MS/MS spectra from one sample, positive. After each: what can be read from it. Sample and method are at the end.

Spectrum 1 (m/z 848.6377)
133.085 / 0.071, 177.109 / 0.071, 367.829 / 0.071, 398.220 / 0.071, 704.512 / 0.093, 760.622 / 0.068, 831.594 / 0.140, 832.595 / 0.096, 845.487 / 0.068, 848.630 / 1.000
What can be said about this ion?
Best ion formula, uncertain: C42H90NO15+. This scan alone may not settle the call. Retention time: 7.2 min.

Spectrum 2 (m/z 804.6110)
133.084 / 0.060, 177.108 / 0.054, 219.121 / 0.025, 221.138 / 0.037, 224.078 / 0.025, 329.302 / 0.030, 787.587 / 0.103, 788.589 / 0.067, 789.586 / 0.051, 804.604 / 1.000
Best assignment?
Best ion formula, uncertain: C40H86NO14+. This scan alone may not settle the call. Retention time: 7.2 min.

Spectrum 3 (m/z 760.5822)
177.109 / 0.051, 221.148 / 0.049, 265.157 / 0.064 (C19H21O+), 283.263 / 0.071 (C18H35O2+), 309.184 / 0.085 (C21H25O2+), 743.553 / 0.166 (C38H79O13+), 744.543 / 0.131 (C37H78NO13+), 755.025 / 0.046, 757.460 / 0.048, 760.577 / 1.000 (C38H82NO13+ (precursor))
Identity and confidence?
Best ion formula, uncertain: C38H82NO13+. This scan alone may not settle the call. (p = 0.87). Retention time: 7.2 min.

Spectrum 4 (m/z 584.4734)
133.085 / 0.157 (C6H13O3+), 177.115 / 0.142, 284.269 / 0.122, 285.275 / 0.205 (C18H37O2+), 329.306 / 0.130, 371.225 / 0.173 (C16H35O9+), 479.390 / 0.142 (C26H55O7+), 567.443 / 0.658 (C30H63O9+), 568.447 / 0.189, 584.473 / 1.000 (C30H66NO9+ (precursor))
What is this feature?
Composition C30H66NO9+; not identified further. Class: Organooxygen compounds. This scan alone may not settle the call. (p = 0.93). Retention time: 7.3 min.

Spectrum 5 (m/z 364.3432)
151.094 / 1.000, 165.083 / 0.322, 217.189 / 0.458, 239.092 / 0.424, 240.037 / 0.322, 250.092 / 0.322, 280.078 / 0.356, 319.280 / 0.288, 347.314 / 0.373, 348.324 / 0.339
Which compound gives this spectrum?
Composition C20H46NO4+; not identified further. This scan alone may not settle the call. Much of the strong signal is not assigned to this ion. Retention time: 7.3 min.

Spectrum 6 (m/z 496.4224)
133.083 / 0.101, 177.113 / 0.099, 283.174 / 0.296 (C12H27O7+), 285.276 / 0.077, 286.281 / 0.075, 435.361 / 0.070 (C24H51O6+), 479.393 / 1.000 (C26H55O7+), 480.396 / 0.237, 481.400 / 0.075, 496.418 / 0.284 (C26H58NO7+ (precursor))
What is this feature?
Best ion formula, uncertain: C26H58NO7+. This ion alone may not settle the call. (p = 0.60). Retention time: 7.3 min.

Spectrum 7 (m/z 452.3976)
133.083 / 0.089, 177.111 / 0.175, 195.120 / 0.081 (C8H19O5+), 239.148 / 0.402 (C10H23O6+), 285.274 / 0.132, 303.285 / 0.102 (C18H39O3+), 368.191 / 0.084, 435.367 / 1.000 (C24H51O6+), 436.369 / 0.288, 437.369 / 0.121
Annotation?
Tentatively CCCCCCCCCCCCCCOCCOCCOCCOCCOCCO or a related isomer (C24H50O6, [M+NH4]+). (p = 0.54). Retention time: 7.3 min.
Possible structures for C24H50O6 [M+NH4]+ (probability): CCCCCCCCCCCCCCOCCOCCOCCOCCOCCO, p=0.54 | other, p=0.46

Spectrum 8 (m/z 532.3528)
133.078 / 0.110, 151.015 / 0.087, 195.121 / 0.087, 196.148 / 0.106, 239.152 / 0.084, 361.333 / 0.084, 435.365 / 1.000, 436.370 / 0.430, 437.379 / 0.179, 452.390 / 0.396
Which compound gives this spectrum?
Best ion formula, uncertain: C24H54NO9S+. This scan alone may not settle the call. Retention time: 7.4 min.

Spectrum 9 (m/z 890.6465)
133.084 / 0.081, 178.108 / 0.089 (C7H16NO4+), 277.091 / 0.120 (C11H17O8+), 283.262 / 1.000 (C18H35O2+), 284.266 / 0.216, 557.845 / 0.096, 649.203 / 0.093, 873.604 / 0.205, 874.620 / 0.112 (C47H89NO11P+), 890.643 / 0.954 (C48H93NO11P+ (precursor))
What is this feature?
Tentatively CCCCC=CCCCCCCCC(=O)OC(CO)COP(=O)(O)OCC(COC(=O)CCCCCCCCCCCCC)OC(=O)CCCCCCCC=CCCCC or a related isomer (C48H89O11P, [M+NH4]+). (p = 0.58). Retention time: 7.5 min.

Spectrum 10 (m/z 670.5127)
177.115 / 0.088, 283.262 / 0.662 (C18H35O2+), 284.269 / 0.173, 341.769 / 0.081, 492.834 / 0.096, 546.406 / 0.169, 589.427 / 1.000 (C32H61O9+), 590.425 / 0.276 (C31H60NO9+), 591.424 / 0.096, 670.505 / 0.228 (C34H72NO11+ (precursor))
Annotation?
Composition C34H72NO11+; not identified further. This scan alone may not settle the call. (p = 0.92). Retention time: 7.6 min.

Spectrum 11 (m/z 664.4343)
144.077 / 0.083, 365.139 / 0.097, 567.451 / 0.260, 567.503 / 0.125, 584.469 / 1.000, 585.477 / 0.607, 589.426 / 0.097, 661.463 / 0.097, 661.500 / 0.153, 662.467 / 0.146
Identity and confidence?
Best ion formula, uncertain: C30H66NO12S+. Retention time: 7.6 min.

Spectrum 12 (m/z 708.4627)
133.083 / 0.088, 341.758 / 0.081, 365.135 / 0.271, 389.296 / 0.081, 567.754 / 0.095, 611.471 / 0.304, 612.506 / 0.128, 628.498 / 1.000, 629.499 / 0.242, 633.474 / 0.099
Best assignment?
Best ion formula, uncertain: C34H71KNO11+. This ion alone may not settle the call. Retention time: 7.6 min.

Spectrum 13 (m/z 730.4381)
231.163 / 0.050, 249.166 / 0.052, 302.202 / 0.052, 337.100 / 0.086, 365.891 / 0.050, 381.331 / 0.061, 615.438 / 0.159, 633.453 / 1.000 (C32H66NaO10+), 634.458 / 0.350, 635.465 / 0.170
What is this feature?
Best ion formula, uncertain: C32H69NNaO13S+. This ion alone may not settle the call. (p = 0.65). Retention time: 7.6 min.

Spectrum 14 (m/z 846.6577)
115.112 / 0.059 (C7H15O+), 117.090 / 0.047 (C6H13O2+), 173.152 / 0.084 (C10H21O2+), 231.193 / 0.041 (C13H27O3+), 289.236 / 0.036 (C16H33O4+), 765.520 / 0.029, 766.527 / 0.038, 829.619 / 0.049 (C43H89O14+), 830.619 / 0.030 (C42H88NO14+), 846.651 / 1.000 (C43H92NO14+ (precursor))
Best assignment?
Best ion formula, uncertain: C43H92NO14+. This scan alone may not settle the call. (p = 0.59). Retention time: 7.6 min.

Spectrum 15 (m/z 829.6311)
115.112 / 0.193 (C7H15O+), 117.092 / 0.169 (C6H13O2+), 173.153 / 1.000 (C10H21O2+), 174.154 / 0.264, 231.193 / 0.815 (C13H27O3+), 249.207 / 0.095 (C13H29O4+), 289.236 / 0.174 (C16H33O4+), 291.221 / 0.153, 347.277 / 0.177 (C19H39O5+), 829.624 / 0.232 (C43H89O14+ (precursor))
Identity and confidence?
C43H89O14+; most likely C43H88O14 as [M+H]+. No structure assigned. Class: Organooxygen compounds. (p = 0.89). Retention time: 7.6 min.
Possible structures for C43H88O14 [M+H]+ (probability): CCCCOC(C)COC(C)COC(C)COC(C)COC(C)COC(C)COC(C)COC(C)COC(C)COC(C)COC(C)COC(C)COC(C)CO, p=0.18 | CCCCOCC(C)OCC(C)OCC(C)OCC(C)OCC(C)OCC(C)OCC(C)OCC(C)OCC(C)OCC(C)OCC(C)OCC(C)OCC(C)O (in silico), p=0.08 | CCCCOCCCOCCCOCCCOCCCOCCCOCCCOCCCOCCCOCCCOCCCOCCCOCCCOCCCO, p=0.05 | other, p=0.69

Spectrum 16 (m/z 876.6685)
131.066 / 0.058, 177.112 / 0.081 (C8H17O4+), 221.135 / 0.065 (C10H21O5+), 321.211 / 0.055, 415.252 / 0.051 (C18H39O10+), 508.346 / 0.055, 568.290 / 0.053, 859.628 / 0.085 (C44H91O15+), 860.644 / 0.099, 876.662 / 1.000 (C44H94NO15+ (precursor))
What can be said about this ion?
Best ion formula, uncertain: C44H94NO15+. This scan alone may not settle the call. (p = 0.84). Retention time: 7.8 min.

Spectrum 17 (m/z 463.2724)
115.110 / 0.131 (C7H15O+), 173.152 / 0.171 (C10H21O2+), 177.115 / 0.097, 210.116 / 0.087, 214.149 / 0.094, 327.758 / 0.091, 371.248 / 0.121, 383.310 / 1.000 (C21H44NaO4+), 384.317 / 0.148, 385.314 / 0.094
What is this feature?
Tentatively 2-[2-(2-pentadecoxyethoxy)ethoxy]ethyl hydrogen sulfate, CCCCCCCCCCCCCCCOCCOCCOCCOS(=O)(=O)O or a related isomer (C21H44O7S, [M+Na]+). This scan alone may not settle the call. (p = 0.63). Retention time: 7.8 min.
Possible structures for C21H44O7S [M+Na]+ (probability): 2-[2-(2-pentadecoxyethoxy)ethoxy]ethyl hydrogen sulfate, CCCCCCCCCCCCCCCOCCOCCOCCOS(=O)(=O)O, p=0.63 | other, p=0.37

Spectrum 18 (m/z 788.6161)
133.087 / 0.055, 177.110 / 0.040 (C8H17O4+), 313.317 / 0.032, 357.337 / 0.054 (C22H45O3+), 368.661 / 0.042, 564.217 / 0.036, 635.398 / 0.034, 771.585 / 0.090 (C40H83O13+), 772.580 / 0.039 (C39H82NO13+), 788.610 / 1.000 (C40H86NO13+ (precursor))
Identity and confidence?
Best ion formula, uncertain: C40H86NO13+. This scan alone may not settle the call. (p = 0.70). Retention time: 7.8 min.

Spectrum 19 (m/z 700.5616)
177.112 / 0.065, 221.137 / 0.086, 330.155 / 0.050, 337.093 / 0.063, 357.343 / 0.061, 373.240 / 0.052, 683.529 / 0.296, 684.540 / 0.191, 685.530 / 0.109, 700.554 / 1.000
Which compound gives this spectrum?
Best ion formula, uncertain: C36H78NO11+. This scan alone may not settle the call. Retention time: 7.9 min.

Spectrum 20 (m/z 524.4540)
133.085 / 0.158, 177.110 / 0.105, 283.175 / 0.074 (C12H27O7+), 313.306 / 0.094, 443.305 / 0.154, 479.399 / 0.110, 507.424 / 1.000 (C28H59O7+), 508.429 / 0.153, 509.428 / 0.092, 524.449 / 0.215 (C28H62NO7+ (precursor))
What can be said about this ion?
C28H62NO7+; most likely C28H58O7 as [M+NH4]+. No structure assigned. Class: Organooxygen compounds. This scan alone may not settle the call. (p = 0.89). Retention time: 8.0 min.
Possible structures for C28H58O7 [M+NH4]+ (probability): CCCCCCCCCCCCCCCCOCCOCCOCCOCCOCCOCCO, p=0.42 | other, p=0.58

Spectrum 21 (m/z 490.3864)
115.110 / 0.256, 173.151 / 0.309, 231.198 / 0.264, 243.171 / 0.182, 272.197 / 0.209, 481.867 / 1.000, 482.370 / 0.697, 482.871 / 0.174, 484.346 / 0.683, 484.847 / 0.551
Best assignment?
Best ion formula, uncertain: C30H52NO4+. This scan alone may not settle the call. Much of the strong signal is not assigned to this ion. Retention time: 8.0 min.

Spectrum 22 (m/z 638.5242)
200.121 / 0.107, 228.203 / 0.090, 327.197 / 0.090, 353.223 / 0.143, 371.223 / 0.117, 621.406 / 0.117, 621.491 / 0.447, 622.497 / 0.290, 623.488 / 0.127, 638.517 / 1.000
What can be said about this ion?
Best ion formula, uncertain: C34H72NO9+. This scan alone may not settle the call. Retention time: 8.0 min.

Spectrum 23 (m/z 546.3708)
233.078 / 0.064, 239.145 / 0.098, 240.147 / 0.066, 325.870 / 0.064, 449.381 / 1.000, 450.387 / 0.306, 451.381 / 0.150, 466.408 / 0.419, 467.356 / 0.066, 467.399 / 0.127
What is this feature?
Tentatively CCCCCCCCCCCCCCCOCCOCCOCCOCCOCCOS(=O)(=O)O or a related isomer (C25H52O9S, [M+NH4]+). Retention time: 8.0 min.

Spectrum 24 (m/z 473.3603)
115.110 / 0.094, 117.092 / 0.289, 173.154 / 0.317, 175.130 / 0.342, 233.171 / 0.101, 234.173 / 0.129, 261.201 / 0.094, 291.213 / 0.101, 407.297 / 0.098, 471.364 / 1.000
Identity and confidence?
Best ion formula, uncertain: C30H49O4+. This scan alone may not settle the call. Much of the strong signal is not assigned to this ion. Retention time: 8.1 min.

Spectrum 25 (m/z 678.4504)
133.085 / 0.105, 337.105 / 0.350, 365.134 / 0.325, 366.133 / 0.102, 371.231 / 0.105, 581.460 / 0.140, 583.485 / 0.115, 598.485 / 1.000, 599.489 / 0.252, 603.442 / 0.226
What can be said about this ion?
Best ion formula, uncertain: C31H68NO12S+. This ion alone may not settle the call. Retention time: 8.2 min.

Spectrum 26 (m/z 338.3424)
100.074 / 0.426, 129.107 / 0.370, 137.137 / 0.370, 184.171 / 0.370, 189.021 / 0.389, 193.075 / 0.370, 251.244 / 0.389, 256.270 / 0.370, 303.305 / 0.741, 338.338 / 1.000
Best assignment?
Best ion formula, uncertain: C22H44NO+. Retention time: 8.4 min.

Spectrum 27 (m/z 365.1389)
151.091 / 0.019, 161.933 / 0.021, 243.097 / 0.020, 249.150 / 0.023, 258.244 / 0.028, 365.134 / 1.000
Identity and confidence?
Best ion formula, uncertain: C20H22NaO5+. This scan alone may not settle the call. Retention time: 9.2 min.

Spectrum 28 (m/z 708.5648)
95.088 / 0.055, 227.199 / 1.000 (C14H27O2+), 228.202 / 0.167, 365.132 / 0.150, 366.141 / 0.124, 383.137 / 0.091, 439.198 / 0.059, 664.463 / 0.070, 705.474 / 0.059, 708.561 / 0.511 (C38H78NO10+ (precursor))
Identity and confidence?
Best ion formula, uncertain: C38H78NO10+. This scan alone may not settle the call. (p = 0.72). Retention time: 9.2 min.
Possible structures for C38H74O10 [M+NH4]+ (probability): CCCCCCCCCCCC(=O)OCCOCCOCCOCCOCCOCCOCCOC(=O)CCCCCCCCCCC, p=0.31 | other, p=0.69

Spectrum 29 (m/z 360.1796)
105.033 / 0.212 (C7H5O+), 106.032 / 0.038, 107.967 / 0.083, 129.987 / 0.038, 163.074 / 1.000 (C10H11O2+), 164.076 / 0.140, 191.930 / 0.040, 192.940 / 0.075, 223.005 / 0.046, 227.883 / 0.050
What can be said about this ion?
Tentatively Di(propylene glycol) dibenzoate, CC(COCC(C)OC(=O)c1ccccc1)OC(=O)c1ccccc1 or a related isomer (C20H22O5, [M+NH4]+). This scan alone may not settle the call. (p = 0.58). Retention time: 9.4 min.
Possible structures for C20H22O5 [M+NH4]+ (probability): Di(propylene glycol) dibenzoate, CC(COCC(C)OC(=O)c1ccccc1)OC(=O)c1ccccc1, p=0.25 | 2-(2-benzoyloxypropoxy)propyl benzoate, CC(COC(=O)c1ccccc1)OCC(C)OC(=O)c1ccccc1, p=0.10 | 3-(3-benzoyloxypropoxy)propyl benzoate, O=C(OCCCOCCCOC(=O)c1ccccc1)c1ccccc1, p=0.07 | 2-(1-benzoyloxypropan-2-yloxy)propyl benzoate, CC(COC(=O)c1ccccc1)OC(C)COC(=O)c1ccccc1, p=0.06 | other, p=0.52

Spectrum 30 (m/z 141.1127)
98.068 / 0.114, 98.095 / 0.038, 112.086 / 0.324 (C5H10N3+), 113.092 / 0.050, 141.112 / 1.000 (C6H13N4+ (precursor))
Which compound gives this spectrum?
Tentatively Methenamine, C1N2CN3CN1CN(C2)C3 (C6H12N4, [M+H]+). (p = 0.61). Retention time: 9.5 min.
Possible structures for C6H12N4 [M+H]+ (probability): Methenamine, C1N2CN3CN1CN(C2)C3, p=0.61 | 1,3,5-triazatricyclo[3.3.1.03,7]nonan-7-amine, NC12CN3CN(CN1C3)C2, p=0.07 | 1,3,5,7-tetrazatricyclo[5.1.1.13,5]decane, C1N2CN1CN1CN(C1)C2, p=0.04 | other, p=0.28

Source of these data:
Sample origin: Homo sapiens
Acquired on: maXis
Study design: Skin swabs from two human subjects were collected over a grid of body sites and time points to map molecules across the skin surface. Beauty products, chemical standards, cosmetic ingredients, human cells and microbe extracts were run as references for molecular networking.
Run details: material: skin swab
Project: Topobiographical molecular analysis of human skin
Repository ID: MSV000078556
